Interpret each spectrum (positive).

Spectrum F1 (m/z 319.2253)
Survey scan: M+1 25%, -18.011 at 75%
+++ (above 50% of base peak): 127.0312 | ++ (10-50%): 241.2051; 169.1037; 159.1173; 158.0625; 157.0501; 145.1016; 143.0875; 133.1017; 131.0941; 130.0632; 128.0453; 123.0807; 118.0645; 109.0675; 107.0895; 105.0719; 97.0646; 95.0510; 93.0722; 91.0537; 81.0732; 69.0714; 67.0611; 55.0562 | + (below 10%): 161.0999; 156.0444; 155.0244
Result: Ion formula C20H31O3+; adduct and structure open. Estimated probability 0.97. Observed at 135 s.
Structure candidates for C20H30O3 [M+H]+, most likely first: CC12CCC(=O)C=C1CCC1C2CCC2(C)C1CC(O)C2(C)O, p=5% | CC1CC2=CC(=O)CCC2(C)C2C(O)CC3(C)C(O)CCC3C12, p=3% | CC12CCC(=O)C=C1CCC1C2C(CO)CC2(C)C(O)CCC12, p=3% | none of these, p=89%

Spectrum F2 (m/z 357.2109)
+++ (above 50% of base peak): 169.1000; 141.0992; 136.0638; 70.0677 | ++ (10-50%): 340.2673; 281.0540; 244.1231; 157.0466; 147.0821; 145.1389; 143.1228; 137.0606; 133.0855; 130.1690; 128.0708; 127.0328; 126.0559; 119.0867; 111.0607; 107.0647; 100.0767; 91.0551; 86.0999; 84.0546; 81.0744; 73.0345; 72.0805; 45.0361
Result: Ion formula C16H29N4O5+; adduct and structure open. This scan alone may not settle the call. Some main peaks are unassigned, so the spectrum may be mixed. Observed at 135 s.

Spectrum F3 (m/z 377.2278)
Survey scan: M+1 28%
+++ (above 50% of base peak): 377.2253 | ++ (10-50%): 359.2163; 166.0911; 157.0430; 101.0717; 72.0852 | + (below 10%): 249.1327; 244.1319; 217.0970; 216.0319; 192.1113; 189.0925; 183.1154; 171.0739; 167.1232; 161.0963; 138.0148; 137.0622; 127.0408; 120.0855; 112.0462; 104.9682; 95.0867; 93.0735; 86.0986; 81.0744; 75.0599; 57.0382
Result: By mass alone: 101.0717 C4H9N2O+, 95.0867 C7H11+, 86.0986 C5H12N+. Commonly read as 86.0986 (leucine or isoleucine immonium), though other structures fit. No confident formula. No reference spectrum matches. Observed at 135 s.

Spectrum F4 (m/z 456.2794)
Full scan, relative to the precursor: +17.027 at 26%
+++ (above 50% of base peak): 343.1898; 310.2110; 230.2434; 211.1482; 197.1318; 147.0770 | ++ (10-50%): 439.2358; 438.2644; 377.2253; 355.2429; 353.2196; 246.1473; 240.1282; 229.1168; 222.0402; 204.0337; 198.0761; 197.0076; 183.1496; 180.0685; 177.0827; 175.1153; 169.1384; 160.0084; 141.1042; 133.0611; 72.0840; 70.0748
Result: Tentative composition C21H38N5O6+. The call may need more than this one scan. Estimated probability 0.58. Observed at 135 s.

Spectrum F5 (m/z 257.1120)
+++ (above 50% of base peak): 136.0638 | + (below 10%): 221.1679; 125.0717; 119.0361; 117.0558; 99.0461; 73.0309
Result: Ranked ion formulas (unconfirmed): C11H17N2O5+ (score 0.66, explains 87%). The first would be C11H16N2O5 as [M+H]+. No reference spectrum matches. Observed at 136 s.

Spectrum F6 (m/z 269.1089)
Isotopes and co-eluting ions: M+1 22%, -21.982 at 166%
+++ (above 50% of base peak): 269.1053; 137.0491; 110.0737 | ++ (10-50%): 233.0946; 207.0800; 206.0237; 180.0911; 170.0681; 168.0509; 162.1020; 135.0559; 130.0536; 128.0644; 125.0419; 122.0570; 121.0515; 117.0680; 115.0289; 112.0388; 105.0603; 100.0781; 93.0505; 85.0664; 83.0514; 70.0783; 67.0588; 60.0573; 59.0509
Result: By mass alone: 83.0514 C5H7O+, 59.0509 C3H7O+. Ranked ion formulas (unconfirmed): C10H18N2NaO5+ (score 0.09, explains 72%). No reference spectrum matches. Observed at 136 s.

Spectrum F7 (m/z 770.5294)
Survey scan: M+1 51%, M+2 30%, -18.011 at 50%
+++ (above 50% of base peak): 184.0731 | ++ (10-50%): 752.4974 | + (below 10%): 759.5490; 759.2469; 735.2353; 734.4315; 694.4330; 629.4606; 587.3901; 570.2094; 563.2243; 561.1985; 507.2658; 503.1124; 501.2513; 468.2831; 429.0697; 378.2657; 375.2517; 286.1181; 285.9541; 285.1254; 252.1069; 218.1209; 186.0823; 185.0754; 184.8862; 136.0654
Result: Tentative composition C42H77NO9P+. Estimated probability 0.58. Observed at 137 s.

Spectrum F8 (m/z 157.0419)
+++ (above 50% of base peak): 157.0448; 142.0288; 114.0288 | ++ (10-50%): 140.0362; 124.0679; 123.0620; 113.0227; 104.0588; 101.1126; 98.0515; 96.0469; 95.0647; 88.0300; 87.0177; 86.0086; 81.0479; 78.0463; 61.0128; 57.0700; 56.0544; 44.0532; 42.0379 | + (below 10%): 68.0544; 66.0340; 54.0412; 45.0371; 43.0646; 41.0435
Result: By mass alone: 57.0700 C4H9+. No confident formula. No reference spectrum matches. Observed at 138 s.

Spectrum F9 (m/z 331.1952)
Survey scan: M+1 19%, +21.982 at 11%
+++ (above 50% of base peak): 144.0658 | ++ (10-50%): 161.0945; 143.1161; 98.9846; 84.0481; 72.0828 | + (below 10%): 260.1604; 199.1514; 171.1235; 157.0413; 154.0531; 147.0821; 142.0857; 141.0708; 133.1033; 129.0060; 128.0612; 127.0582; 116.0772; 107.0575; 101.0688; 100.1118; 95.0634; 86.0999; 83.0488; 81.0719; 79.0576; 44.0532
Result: Likely formula C14H26N4O5 ([M+H]+, ion C14H27N4O5+). Estimated probability 0.89. Observed at 138 s.
Structure candidates for C14H26N4O5 [M+H]+, most likely first: COC(=O)C(CCC(N)=O)NC(=O)C(NC(=O)C(C)N)C(C)C (in silico), p=10% | none of these, p=90%

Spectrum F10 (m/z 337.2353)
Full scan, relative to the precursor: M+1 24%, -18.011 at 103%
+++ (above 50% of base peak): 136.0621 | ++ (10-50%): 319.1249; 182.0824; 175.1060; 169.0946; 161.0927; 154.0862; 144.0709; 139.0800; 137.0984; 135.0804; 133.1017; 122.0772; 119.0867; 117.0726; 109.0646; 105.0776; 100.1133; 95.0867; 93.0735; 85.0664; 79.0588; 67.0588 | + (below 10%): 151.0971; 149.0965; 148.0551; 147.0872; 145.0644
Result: Tentative composition C20H33O4+. This ion alone may not settle the call. Some main peaks are unassigned, so the spectrum may be mixed. Observed at 138 s.

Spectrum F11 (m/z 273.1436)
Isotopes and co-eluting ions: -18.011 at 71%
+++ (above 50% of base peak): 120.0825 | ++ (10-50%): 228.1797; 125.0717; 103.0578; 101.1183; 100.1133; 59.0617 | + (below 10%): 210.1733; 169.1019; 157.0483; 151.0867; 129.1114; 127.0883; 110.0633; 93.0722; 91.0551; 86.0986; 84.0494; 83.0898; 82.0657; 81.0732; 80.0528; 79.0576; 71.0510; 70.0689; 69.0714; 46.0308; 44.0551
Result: By mass alone: 120.0825 C8H10N+, 100.1133 C6H14N+, 59.0617 C2H7N2+. Commonly read as 120.0825 (phenylalanine immonium), though other structures fit. Ranked ion formulas (unconfirmed): C12H21N2O5+ (score 0.17, explains 47%). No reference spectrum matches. Observed at 139 s.

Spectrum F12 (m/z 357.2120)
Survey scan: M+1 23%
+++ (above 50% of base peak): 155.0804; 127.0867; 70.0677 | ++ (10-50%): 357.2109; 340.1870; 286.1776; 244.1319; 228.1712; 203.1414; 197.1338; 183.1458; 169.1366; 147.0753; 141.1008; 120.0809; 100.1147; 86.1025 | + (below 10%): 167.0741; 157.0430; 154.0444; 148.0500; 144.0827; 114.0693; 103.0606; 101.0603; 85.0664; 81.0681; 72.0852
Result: Precursor loses C5H7NO3 to 228.1712. Ion formula C16H29N4O5+; adduct and structure open. This scan alone may not settle the call. Observed at 139 s.

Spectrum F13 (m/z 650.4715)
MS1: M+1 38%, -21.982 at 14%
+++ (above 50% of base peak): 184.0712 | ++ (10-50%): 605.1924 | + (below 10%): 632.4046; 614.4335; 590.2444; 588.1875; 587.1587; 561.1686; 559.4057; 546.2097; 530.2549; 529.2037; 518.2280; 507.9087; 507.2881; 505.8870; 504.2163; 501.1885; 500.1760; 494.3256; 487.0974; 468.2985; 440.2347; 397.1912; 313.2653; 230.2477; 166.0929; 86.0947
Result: Tentative composition C34H69NO8P+. Observed at 139 s.

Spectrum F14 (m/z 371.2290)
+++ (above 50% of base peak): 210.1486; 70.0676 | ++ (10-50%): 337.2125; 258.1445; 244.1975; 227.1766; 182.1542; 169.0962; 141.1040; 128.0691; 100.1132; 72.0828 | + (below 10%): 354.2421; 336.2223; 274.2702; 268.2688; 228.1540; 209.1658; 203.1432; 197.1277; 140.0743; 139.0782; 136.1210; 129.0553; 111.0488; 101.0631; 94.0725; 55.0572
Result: By mass alone: 100.1132 C6H14N+, 72.0828 C4H10N+. No confident formula. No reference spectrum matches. Observed at 139 s.

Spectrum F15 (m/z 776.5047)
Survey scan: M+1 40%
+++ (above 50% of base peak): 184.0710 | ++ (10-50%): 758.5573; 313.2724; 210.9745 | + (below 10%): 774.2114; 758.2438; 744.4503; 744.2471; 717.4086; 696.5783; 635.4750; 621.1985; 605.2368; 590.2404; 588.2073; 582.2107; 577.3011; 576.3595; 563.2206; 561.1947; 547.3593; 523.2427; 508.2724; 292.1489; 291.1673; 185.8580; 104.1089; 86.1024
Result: Tentative composition C40H75NO11P+. Observed at 140 s.

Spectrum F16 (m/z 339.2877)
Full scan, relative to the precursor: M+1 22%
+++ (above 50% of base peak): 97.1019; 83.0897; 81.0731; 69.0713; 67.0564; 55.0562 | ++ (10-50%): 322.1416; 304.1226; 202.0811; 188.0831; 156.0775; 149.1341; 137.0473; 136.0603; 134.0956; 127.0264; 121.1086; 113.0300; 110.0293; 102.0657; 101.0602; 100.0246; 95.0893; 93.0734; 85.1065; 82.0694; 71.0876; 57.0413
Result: Tentative composition C21H39O3+. Some main peaks are unassigned, so the spectrum may be mixed. Observed at 140 s.

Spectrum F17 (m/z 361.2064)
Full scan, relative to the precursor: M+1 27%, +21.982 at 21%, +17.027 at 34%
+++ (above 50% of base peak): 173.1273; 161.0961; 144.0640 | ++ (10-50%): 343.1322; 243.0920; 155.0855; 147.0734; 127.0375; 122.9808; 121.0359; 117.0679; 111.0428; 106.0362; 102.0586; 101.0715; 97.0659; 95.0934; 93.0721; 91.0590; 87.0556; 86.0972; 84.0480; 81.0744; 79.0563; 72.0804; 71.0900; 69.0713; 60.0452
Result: By mass alone: 101.0715 C4H9N2O+, 86.0972 C5H12N+, 72.0804 C4H10N+, 69.0713 C5H9+, 60.0452 C2H6NO+. Commonly read as 86.0972 (leucine or isoleucine immonium), though other structures fit. No confident formula. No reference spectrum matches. Observed at 140 s.

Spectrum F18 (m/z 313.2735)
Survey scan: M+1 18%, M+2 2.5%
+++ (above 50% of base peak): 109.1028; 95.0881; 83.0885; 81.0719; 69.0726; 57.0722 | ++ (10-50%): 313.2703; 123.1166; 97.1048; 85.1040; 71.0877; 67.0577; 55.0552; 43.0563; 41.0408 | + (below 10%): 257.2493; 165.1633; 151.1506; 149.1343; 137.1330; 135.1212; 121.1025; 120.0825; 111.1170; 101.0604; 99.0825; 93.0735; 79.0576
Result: Ion formula C19H37O3+; adduct and structure open. This scan alone may not settle the call. Some main peaks are unassigned, so the spectrum may be mixed. Observed at 141 s.

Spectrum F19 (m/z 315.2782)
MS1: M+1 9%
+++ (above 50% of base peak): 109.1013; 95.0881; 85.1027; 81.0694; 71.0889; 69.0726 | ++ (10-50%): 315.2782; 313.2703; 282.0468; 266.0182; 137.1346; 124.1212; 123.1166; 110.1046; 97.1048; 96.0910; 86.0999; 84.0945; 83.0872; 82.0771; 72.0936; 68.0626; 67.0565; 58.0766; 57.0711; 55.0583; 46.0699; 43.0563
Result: By mass alone: 137.1346 C10H17+, 85.1027 C6H13+, 83.0872 C6H11+, 57.0711 C4H9+. No confident formula. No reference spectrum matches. Observed at 141 s.

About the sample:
Organism: Haliotis discus hannai
MS platform: ABI Sciex 5600 TripleTOF
Method: positive ion mode, HILIC
Material: hepatopancreas
Treatment: 31 °C acute heat for 3 hours
Acclimation: 30 °C for 62 days
This injection: chromatography: HILIC; Acquity UPLC BEH Amide (100 x 2.1mm, 1.7µm); heat exposure: group H exposure to 31°C for 3hours
Title: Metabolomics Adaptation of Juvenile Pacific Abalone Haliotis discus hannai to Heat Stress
